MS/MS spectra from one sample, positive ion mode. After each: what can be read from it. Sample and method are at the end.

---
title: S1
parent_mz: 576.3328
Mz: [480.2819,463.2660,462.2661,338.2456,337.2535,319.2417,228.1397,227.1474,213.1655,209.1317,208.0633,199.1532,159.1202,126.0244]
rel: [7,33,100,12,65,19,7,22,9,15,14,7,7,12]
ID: Tentatively CC(CCC(O)C(C)C(=O)NCCS(=O)(=O)O)C1CCC2C3C(O)CC4CC(O)CCC4(C)C3CC(O)C12C or a related isomer (C29H51NO8S, [M+H]+). What was isolated is the M+2 isotope of that ion. Elutes at 4.2 min.

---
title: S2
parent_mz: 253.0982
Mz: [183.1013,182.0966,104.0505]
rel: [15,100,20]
ion: [null,"C13H12N+","C7H6N+"]
ID: Likely phenytoin, O=C1NC(=O)C(c2ccccc2)(c2ccccc2)N1 (C15H12N2O2, [M+H]+). Elutes at 4.1 min.
Ranked candidates for C15H12N2O2 [M+H]+: phenytoin, O=C1NC(=O)C(c2ccccc2)(c2ccccc2)N1 (73%) | 5-imino-4,4-diphenyl-1,3-oxazolidin-2-one, N=C1OC(=O)NC1(c1ccccc1)c1ccccc1 (7%) | 5,5-diphenylpyrazolidine-3,4-dione, O=C1NNC(c2ccccc2)(c2ccccc2)C1=O (6%) | 6,6-diphenyl-4H-1,3,4-oxadiazin-5-one, O=C1NN=COC1(c1ccccc1)c1ccccc1 (4%) | something else (10%)

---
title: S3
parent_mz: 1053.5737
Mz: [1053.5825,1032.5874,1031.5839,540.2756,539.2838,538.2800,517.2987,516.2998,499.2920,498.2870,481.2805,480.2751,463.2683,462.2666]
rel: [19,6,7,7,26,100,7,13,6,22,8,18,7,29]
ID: The ion is C52H90N2NaO14S2+. Some main peaks are unassigned, so the spectrum may be mixed. Elutes at 4.3 min.

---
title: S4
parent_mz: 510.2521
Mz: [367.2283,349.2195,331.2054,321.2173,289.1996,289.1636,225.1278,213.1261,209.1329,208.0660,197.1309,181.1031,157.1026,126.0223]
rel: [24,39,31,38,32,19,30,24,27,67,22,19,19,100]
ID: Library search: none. Tentative formulas, best first: C21H41N3O9P+ (100% of fragment height). Elutes at 3.4 min.

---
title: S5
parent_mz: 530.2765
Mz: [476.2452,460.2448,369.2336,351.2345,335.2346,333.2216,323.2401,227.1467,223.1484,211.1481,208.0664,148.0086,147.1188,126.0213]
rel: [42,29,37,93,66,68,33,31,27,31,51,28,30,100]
ion: [null,null,"C17H37O6S+",null,"C24H31O+","C24H29O+",null,"C13H23OS+","C17H19+","C16H19+","C7H14NO4S+",null,null,"C2H8NO3S+"]
ID: Likely formula C26H43NO8S ([M+H]+, ion C26H44NO8S+). Elutes at 3.7 min.
Ranked candidates for C26H43NO8S [M+H]+: CC(C=CC(=O)NCCS(=O)(=O)O)C1CCC2C3C(O)C(O)C4CC(O)CCC4(C)C3CC(O)C12C (18%) | something else (82%)

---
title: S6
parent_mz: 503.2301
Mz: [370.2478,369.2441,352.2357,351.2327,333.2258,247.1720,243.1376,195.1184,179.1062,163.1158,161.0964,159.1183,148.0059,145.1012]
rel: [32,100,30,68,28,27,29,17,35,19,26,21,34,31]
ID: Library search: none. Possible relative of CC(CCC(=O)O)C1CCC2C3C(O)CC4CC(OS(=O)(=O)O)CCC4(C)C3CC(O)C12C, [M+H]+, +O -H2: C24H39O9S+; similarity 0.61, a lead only. Formula: undetermined. Elutes at 3.7 min.

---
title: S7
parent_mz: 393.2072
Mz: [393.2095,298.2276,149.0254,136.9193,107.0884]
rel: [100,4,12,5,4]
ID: Ion formula probably C16H34NaO9+. This ion alone may not settle the call. Elutes at 2.8 min.

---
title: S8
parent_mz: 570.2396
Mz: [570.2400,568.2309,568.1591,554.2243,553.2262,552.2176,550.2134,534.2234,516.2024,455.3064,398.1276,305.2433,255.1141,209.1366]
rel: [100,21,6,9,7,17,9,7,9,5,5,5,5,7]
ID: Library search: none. Formula: undetermined. Losses from the precursor: 2 H2O to 534.2234. Elutes at 3.9 min.

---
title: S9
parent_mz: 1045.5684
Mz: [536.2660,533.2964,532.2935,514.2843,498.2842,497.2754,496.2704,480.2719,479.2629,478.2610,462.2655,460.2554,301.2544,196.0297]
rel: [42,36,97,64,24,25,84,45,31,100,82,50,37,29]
ion: [null,null,null,null,null,null,null,null,null,null,null,null,null,"C5H10NO5S+"]
ID: Ion formula probably C52H89N2O15S2+. This ion alone may not settle the call. Elutes at 4.0 min.

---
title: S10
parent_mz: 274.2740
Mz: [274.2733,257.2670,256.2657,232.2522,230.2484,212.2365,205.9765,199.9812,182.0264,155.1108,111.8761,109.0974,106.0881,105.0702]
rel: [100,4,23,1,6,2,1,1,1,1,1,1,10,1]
ion: ["C16H36NO2+ precursor",null,"C16H34NO+",null,"C14H32NO+","C14H30N+",null,null,null,null,null,null,"C4H12NO2+",null]
ID: Tentatively Lauryldiethanolamine, CCCCCCCCCCCCN(CCO)CCO or a related isomer (C16H35NO2, [M+H]+). Elutes at 4.7 min.
Ranked candidates for C16H35NO2 [M+H]+: Lauryldiethanolamine, CCCCCCCCCCCCN(CCO)CCO (67%) | something else (33%)

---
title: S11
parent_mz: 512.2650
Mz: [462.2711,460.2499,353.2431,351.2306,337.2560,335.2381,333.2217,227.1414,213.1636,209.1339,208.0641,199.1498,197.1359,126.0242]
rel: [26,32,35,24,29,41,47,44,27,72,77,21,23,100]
ion: [null,null,null,"C24H31O2+",null,null,"C24H29O+","C16H19O+","C16H21+","C16H17+","C7H14NO4S+","C15H19+","C12H21S+",null]
ID: Likely formula C26H41NO7S ([M+H]+, ion C26H42NO7S+). A better scan would help confirm this. Elutes at 3.9 min.
Ranked candidates for C26H41NO7S [M+H]+: CC(CCC(=O)NCCS(=O)(=O)O)C1CCC2C3C(=O)CC4CC(O)CCC4(C)C3CC(=O)C12C (in silico) (10%) | something else (90%)

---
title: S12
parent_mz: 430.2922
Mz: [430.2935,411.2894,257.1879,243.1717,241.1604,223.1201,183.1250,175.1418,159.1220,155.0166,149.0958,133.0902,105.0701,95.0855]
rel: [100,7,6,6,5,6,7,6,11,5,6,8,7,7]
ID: The ion is C26H40NO4+. A better scan would help confirm this. Elutes at 4.6 min.

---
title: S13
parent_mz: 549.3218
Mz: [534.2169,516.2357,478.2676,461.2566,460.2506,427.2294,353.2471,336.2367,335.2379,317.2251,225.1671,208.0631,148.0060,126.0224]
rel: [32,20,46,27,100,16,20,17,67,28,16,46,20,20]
ion: [null,null,"C26H40NO5S+",null,"C26H38NO4S+",null,null,null,null,"C16H33N2O2S+","C14H25S+","C7H14NO4S+","C4H6NO3S+","C2H8NO3S+"]
ID: Ion formula probably C26H49N2O8S+. This ion alone may not settle the call. Elutes at 3.9 min.

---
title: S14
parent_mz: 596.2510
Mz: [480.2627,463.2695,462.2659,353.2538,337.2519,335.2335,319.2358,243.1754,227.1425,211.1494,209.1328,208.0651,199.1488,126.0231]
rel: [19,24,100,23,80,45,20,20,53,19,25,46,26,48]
ion: [null,null,null,null,"C24H33O+",null,null,"C17H23O+","C16H19O+","C16H19+","C16H17+","C7H14NO4S+","C15H19+","C2H8NO3S+"]
ID: Tentatively 3-Sulfocholyltaurine, CC(CCC(=O)NCCS(=O)(=O)O)C1CCC2C3C(O)CC4CC(OS(=O)(=O)O)CCC4(C)C3CC(O)C12C or a related isomer (C26H45NO10S2, [M+H]+). Elutes at 3.5 min.
Ranked candidates for C26H45NO10S2 [M+H]+: 3-Sulfocholyltaurine, CC(CCC(=O)NCCS(=O)(=O)O)C1CCC2C3C(O)CC4CC(OS(=O)(=O)O)CCC4(C)C3CC(O)C12C (40%) | CC(CCC(=O)NCCS(=O)(=O)O)C1CCC2C3C(OS(=O)(=O)O)CC4CC(O)CCC4(C)C3CC(O)C12C (13%) | CC(CCC(=O)NCCS(=O)(=O)O)C1CCC2C3C(OS(=O)(=O)O)C(O)C4CC(O)CCC4(C)C3CCC12C (6%) | something else (41%)

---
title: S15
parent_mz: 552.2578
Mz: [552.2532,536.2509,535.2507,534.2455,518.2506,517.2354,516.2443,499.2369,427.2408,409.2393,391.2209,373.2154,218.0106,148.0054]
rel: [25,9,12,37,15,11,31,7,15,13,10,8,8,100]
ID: Ion formula probably C26H43NNaO8S+. Elutes at 3.2 min.

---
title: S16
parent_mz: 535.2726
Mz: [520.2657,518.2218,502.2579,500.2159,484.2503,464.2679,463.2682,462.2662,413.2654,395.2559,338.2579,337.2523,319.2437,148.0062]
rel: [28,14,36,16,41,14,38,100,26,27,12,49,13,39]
ion: [null,null,null,null,null,null,null,null,"C24H38NaO4+",null,null,null,null,null]
ID: Ion formula probably C27H44NaO7S+. This ion alone may not settle the call. Elutes at 4.2 min.

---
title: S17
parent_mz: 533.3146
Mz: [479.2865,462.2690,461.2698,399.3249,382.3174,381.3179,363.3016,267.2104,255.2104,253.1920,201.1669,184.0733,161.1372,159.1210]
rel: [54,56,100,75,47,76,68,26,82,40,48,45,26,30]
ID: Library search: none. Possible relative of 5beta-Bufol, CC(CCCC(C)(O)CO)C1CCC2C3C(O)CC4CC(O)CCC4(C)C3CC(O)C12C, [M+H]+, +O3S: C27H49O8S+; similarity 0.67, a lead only. Formula: undetermined. Losses from the precursor: 3 H2O to 479.2865. Elutes at 4.9 min.

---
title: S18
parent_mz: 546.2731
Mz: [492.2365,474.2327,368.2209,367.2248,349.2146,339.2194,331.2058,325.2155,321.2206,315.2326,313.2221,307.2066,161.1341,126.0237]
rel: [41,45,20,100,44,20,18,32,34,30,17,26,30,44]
ion: [null,"C26H36NO5S+","C23H30NO3+","C24H31O3+","C24H29O2+",null,"C24H27O+",null,"C23H29O+","C21H31O2+","C18H33O2S+",null,"C12H17+","C2H8NO3S+"]
ID: Ion formula probably C26H44NO9S+. This ion alone may not settle the call. Elutes at 3.3 min.

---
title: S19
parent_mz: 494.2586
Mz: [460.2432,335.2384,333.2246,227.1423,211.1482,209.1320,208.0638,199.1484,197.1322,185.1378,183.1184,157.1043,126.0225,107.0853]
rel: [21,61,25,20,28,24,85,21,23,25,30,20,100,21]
ion: [null,null,null,"C16H19O+","C16H19+","C16H17+","C7H14NO4S+","C15H19+","C15H17+","C11H21S+","C14H15+","C9H17S+","C2H8NO3S+","C8H11+"]
ID: The ion is C26H40NO6S+. Class: Steroids and steroid derivatives. A better scan would help confirm this. Elutes at 3.9 min.

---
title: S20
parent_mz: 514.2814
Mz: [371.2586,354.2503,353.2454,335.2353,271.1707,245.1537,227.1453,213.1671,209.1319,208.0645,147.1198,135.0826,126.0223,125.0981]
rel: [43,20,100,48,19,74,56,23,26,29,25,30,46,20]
ion: ["C24H35O3+",null,"C24H33O2+","C24H31O+",null,"C16H21O2+",null,"C13H25S+","C16H17+","C7H14NO4S+","C8H19S+","C6H15OS+","C2H8NO3S+",null]
ID: The ion is C26H44NO7S+. A better scan would help confirm this. Elutes at 3.5 min.
Ranked candidates for C26H43NO7S [M+H]+: CC(CCC(=O)NCCS(=O)(=O)O)C1CCC2C3C(=CC(O)C12C)C1(C)CCC(O)CC1CC3O (24%) | CC(CCC(=O)NCCS(=O)(=O)O)C1CCC23C4C(CC(O)C12C)C1(C)CCC(O)CC1CC43O (5%) | something else (71%)

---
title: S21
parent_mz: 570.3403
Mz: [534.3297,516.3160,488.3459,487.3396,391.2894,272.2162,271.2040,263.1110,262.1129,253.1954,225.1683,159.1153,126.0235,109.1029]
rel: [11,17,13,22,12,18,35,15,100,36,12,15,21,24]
ion: ["C30H48NO5S+","C30H46NO4S+","C26H50NO5S+","C30H47O5+","C21H43O4S+",null,"C19H27O+",null,"C11H20NO4S+","C19H25+","C14H25S+",null,"C2H8NO3S+","C8H13+"]
ID: The ion is C30H52NO7S+. Class: Steroids and steroid derivatives. A better scan would help confirm this. Elutes at 5.0 min.

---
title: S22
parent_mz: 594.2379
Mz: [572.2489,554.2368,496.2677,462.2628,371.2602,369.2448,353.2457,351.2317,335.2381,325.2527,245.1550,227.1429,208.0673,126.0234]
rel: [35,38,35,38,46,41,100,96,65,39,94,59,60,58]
ion: [null,null,null,null,null,null,"C24H33O2+","C24H31O2+",null,"C23H33O+","C16H21O2+","C16H19O+",null,"C2H8NO3S+"]
ID: Ion formula probably C26H44NO10S2+. Elutes at 3.4 min.
Ranked candidates for C26H43NO10S2 [M+H]+: Taurocholenate sulfate, CC(C=CC(=O)NCCS(=O)(=O)O)C1CCC2C3C(O)CC4CC(OS(=O)(=O)O)CCC4(C)C3CC(O)C12C (15%) | CC(CCC(=O)NCCS(=O)(=O)O)C1CCC2C3C(O)C=C4CC(OS(=O)(=O)O)CCC4(C)C3CC(O)C12C (9%) | something else (76%)

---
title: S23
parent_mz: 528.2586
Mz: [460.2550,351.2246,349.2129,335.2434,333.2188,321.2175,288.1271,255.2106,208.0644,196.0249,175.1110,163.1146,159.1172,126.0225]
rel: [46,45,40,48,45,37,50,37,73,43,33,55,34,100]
ion: [null,null,null,null,null,null,"C13H22NO4S+","C19H27+","C7H14NO4S+","C8H6NO5+","C12H15O+","C8H19OS+","C12H15+","C2H8NO3S+"]
ID: Likely formula C26H41NO8S ([M+H]+, ion C26H42NO8S+). Class: Steroids and steroid derivatives. A better scan would help confirm this. Elutes at 3.7 min.
Ranked candidates: CC(CCC(=O)NCCS(=O)(=O)O)C1CCC2C3C(O)CC4CC(O)CCC4(C)C3C(=O)C(=O)C12C as [M+H]+ (in silico) (10%) | CC(CCC(=O)OCCS(=O)(=O)O)C1CCC2C3C(=O)CC4CC(=O)CCC4(C)C3CC(=O)C12C as [M+NH4]+ (4%) | something else (86%)

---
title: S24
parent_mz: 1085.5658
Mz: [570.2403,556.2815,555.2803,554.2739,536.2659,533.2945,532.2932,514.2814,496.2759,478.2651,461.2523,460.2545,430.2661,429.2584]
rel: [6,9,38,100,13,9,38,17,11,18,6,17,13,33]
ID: The ion is C52H90N2NaO16S2+. This ion alone may not settle the call. Some main peaks are unassigned, so the spectrum may be mixed. Elutes at 4.0 min.

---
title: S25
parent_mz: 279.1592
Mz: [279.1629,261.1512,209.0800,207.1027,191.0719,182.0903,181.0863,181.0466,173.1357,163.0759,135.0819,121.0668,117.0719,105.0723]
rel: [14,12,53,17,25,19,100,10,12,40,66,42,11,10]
ion: ["C16H23O4+ precursor","C16H21O3+","C11H13O4+","C12H15O3+","C11H11O3+",null,"C10H13O3+",null,null,"C10H11O2+","C9H11O+",null,null,null]
ID: Likely formula C16H22O4 ([M+H]+, ion C16H23O4+). Elutes at 3.3 min.

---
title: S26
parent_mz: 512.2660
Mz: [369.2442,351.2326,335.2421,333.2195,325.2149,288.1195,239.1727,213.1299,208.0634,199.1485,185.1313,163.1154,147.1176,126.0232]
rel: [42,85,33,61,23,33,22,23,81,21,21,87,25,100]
ion: [null,"C24H31O2+",null,"C24H29O+","C22H29O2+",null,null,null,"C7H14NO4S+","C15H19+","C14H17+","C8H19OS+","C11H15+","C2H8NO3S+"]
ID: Likely formula C26H41NO7S ([M+H]+, ion C26H42NO7S+). Elutes at 3.4 min.

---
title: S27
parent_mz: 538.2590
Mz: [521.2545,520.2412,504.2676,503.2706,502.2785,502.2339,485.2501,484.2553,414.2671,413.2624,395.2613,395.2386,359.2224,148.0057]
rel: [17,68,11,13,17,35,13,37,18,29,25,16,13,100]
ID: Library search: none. Formula: undetermined. Elutes at 4.7 min.

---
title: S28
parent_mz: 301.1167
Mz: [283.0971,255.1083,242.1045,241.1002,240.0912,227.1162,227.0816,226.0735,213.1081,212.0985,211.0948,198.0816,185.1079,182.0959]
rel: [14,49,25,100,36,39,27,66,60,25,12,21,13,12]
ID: The ion is C16H17N2O4+. A better scan would help confirm this. Elutes at 3.7 min.

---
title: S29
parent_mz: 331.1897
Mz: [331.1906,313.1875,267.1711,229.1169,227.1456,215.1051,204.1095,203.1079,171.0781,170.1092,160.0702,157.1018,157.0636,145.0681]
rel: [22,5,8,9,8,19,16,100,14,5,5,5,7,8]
ion: ["C20H27O4+ precursor",null,null,null,"C16H19O+",null,null,"C13H15O2+",null,null,null,"C12H13+",null,null]
ID: Likely formula C20H26O4 ([M+H]+, ion C20H27O4+). A better scan would help confirm this. Elutes at 4.6 min.

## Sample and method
Source given for the study: animalia
Instrument: maXis
Preparation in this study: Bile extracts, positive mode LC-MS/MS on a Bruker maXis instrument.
Material: bile
Method: positive mode LC-MS/MS, maXis
Data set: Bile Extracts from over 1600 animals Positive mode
